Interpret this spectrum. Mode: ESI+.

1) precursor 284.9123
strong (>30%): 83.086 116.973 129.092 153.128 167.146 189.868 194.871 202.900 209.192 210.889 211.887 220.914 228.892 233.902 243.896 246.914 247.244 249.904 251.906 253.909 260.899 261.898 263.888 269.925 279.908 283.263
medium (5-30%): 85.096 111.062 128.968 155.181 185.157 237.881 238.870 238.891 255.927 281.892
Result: Mass differences fit C2H6O to 238.870. It comes off at 7.8 min.

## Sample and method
Organism or sample type: Mus musculus
Mass spectrometer: Bruker impact HD (Q-TOF)
Preparation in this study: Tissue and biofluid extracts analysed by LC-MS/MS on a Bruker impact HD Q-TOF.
Treatment: poly(I:C) (maternal immune stimulation)
Time: embryonic day 17.5
Material: serum
Study: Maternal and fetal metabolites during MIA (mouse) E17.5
